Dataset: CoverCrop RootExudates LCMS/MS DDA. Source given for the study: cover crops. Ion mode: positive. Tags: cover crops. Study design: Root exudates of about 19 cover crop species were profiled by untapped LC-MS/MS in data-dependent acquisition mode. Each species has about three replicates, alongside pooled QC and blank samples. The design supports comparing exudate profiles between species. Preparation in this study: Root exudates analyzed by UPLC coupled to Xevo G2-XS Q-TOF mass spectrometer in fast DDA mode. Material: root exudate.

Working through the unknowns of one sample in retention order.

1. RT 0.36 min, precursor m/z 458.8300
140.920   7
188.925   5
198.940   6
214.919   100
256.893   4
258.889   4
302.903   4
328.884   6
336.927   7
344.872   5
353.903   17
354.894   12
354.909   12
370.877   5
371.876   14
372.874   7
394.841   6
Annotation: Reads as inorganic or metal-containing ion. Confidence 0.65.

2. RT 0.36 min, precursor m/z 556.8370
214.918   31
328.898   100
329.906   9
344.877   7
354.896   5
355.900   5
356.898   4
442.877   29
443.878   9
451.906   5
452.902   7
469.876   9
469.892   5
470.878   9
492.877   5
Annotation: Reads as inorganic or metal-containing ion. Confidence 0.80.

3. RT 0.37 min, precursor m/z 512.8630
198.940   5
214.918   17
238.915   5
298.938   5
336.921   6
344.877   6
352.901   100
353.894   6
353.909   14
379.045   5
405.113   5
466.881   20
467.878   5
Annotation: Reads as inorganic or metal-containing ion. Confidence 0.65.

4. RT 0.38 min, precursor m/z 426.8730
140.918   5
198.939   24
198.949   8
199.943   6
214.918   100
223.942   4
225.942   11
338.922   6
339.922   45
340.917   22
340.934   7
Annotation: Reads as inorganic or metal-containing ion. Confidence 0.80.

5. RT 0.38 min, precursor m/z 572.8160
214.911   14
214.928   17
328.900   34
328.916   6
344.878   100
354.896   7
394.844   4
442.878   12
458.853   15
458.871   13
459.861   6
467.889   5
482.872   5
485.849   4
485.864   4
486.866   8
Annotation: Reads as inorganic or metal-containing ion. Confidence 0.65.

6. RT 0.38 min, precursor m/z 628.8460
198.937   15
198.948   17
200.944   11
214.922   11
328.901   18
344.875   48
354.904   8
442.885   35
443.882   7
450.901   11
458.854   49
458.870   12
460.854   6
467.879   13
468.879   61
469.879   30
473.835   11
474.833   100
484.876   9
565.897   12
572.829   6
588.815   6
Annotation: Reads as inorganic or metal-containing ion. Confidence 0.65.

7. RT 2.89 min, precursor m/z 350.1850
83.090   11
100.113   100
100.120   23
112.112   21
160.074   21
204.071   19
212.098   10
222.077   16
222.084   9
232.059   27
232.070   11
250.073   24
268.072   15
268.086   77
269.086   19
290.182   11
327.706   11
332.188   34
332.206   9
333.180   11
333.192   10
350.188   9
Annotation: Best ion formula, uncertain: C21H24N3O2+. This scan alone may not settle the call. Some main peaks are unassigned, so the spectrum may be mixed.

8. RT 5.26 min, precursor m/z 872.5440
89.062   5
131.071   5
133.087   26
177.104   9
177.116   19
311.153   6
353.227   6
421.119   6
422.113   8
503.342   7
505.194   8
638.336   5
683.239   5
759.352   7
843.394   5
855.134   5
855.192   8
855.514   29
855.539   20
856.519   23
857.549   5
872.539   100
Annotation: Best ion formula, uncertain: C38H82NO20+. This scan alone may not settle the call. Confidence 0.70.
Peak assignments: m/z 131.071 C6H11O3+; m/z 133.087 C6H13O3+; m/z 353.227 C27H29+; m/z 855.514 C38H79O20+ (loss of NH3); m/z 856.519 C37H78NO20+ (loss of CH4); m/z 872.539 precursor

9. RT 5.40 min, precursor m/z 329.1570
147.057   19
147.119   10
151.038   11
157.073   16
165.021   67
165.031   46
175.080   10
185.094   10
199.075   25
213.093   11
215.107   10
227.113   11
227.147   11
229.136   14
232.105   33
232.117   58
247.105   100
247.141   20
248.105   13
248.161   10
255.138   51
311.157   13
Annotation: Best ion formula, uncertain: C14H26NaO7+. This spectrum alone may not be enough to confirm it.

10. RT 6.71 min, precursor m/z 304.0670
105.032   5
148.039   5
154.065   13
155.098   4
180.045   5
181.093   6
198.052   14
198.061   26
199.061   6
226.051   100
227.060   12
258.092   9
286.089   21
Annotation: Reads as metal adduct ion. Confidence 0.51.

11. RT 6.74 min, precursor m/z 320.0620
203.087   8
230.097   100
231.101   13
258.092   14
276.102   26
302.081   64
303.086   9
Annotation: Reads as metal adduct ion. Confidence 0.53.

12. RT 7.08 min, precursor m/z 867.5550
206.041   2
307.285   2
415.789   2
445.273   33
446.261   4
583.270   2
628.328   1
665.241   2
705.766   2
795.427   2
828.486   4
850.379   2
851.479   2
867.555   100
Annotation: Best ion formula, uncertain: C40H84N4NaO10S2+. This ion alone may not settle the call. Confidence 0.68.
Peak assignments: m/z 583.270 C23H48N2NaO9S2+; m/z 867.555 precursor

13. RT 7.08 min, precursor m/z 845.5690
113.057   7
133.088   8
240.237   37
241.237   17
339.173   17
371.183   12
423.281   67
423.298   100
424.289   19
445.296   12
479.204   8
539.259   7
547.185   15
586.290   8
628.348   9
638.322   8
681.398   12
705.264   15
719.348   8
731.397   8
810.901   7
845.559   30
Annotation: Best ion formula, uncertain: C40H85N4O10S2+. This scan alone may not settle the call. Confidence 0.69.
Peak assignments: m/z 241.237 C13H29N4+
Structure candidates for C20H42N2O5S [2M+H]+, most likely first: CCCCCCCCCCCC(=O)NCCC[N+](C)(C)CC(O)CS(=O)(=O)[O-] 0.30; something else 0.70

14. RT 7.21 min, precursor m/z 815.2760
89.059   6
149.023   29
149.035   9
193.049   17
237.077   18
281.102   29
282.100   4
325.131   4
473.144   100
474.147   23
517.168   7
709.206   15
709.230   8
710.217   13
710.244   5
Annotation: C40H47O18+; most likely C40H46O18 as [M+H]+. No structure assigned. Likely class: Benzene and substituted derivatives. Confidence 0.79.
Peak assignments: m/z 89.059 C4H9O2+; m/z 149.023 C8H5O3+; m/z 193.049 C10H9O4+; m/z 237.077 C12H13O5+; m/z 281.102 C14H17O6+; m/z 325.131 C16H21O7+; m/z 473.144 C24H25O10+; m/z 517.168 C26H29O11+; m/z 709.206 C36H37O15+; m/z 709.230 C33H41O17+
Structure candidates for C40H46O18 [M+H]+, most likely first: O=C(OCCOCCO)c1ccc(C(=O)OCCOCCOC(=O)c2ccc(C(=O)OCCOCCOC(=O)c3ccc(C(=O)OCCOCCO)cc3)cc2)cc1 0.18; O=C(OCCOCCO)c1ccccc1C(=O)OCCOCCOC(=O)c1ccccc1C(=O)OCCOCCOC(=O)c1ccccc1C(=O)OCCOCCO (in silico) 0.03; something else 0.79

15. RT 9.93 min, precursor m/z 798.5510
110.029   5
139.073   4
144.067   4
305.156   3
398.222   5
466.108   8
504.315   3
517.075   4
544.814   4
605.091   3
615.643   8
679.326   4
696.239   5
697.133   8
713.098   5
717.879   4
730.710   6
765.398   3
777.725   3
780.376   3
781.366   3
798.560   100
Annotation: Best ion formula, uncertain: C40H78NO14+. The selected precursor is its M+2 isotope peak.

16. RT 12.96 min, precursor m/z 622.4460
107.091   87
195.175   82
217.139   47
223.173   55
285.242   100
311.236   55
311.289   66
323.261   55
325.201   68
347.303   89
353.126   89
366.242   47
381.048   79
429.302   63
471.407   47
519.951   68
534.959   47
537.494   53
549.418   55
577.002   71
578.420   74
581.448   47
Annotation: Best ion formula, uncertain: C32H65NO8P+. Confidence 0.53.
Peak assignments: m/z 195.175 C13H23O+; m/z 285.242 C17H33O3+; m/z 325.201 C18H29O5+; m/z 366.242 C17H37NO5P+; m/z 578.420 C30H61NO7P+ (loss of C2H4O)

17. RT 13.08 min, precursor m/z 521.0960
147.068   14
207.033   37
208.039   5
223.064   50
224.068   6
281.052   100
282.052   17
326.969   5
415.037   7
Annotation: Reads as siloxane background ion. Confidence 0.95.

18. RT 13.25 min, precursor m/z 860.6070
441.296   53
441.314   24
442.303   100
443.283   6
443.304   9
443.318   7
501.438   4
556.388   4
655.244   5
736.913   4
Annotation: Best ion formula, uncertain: C52H84NaO8+. The selected precursor is its M+1 isotope peak. Confidence 0.87.

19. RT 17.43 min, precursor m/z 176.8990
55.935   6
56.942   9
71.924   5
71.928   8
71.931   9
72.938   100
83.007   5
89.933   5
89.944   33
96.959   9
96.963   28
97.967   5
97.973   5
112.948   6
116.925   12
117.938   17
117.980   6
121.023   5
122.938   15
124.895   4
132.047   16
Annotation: Reads as inorganic or metal-containing ion. Confidence 0.65.
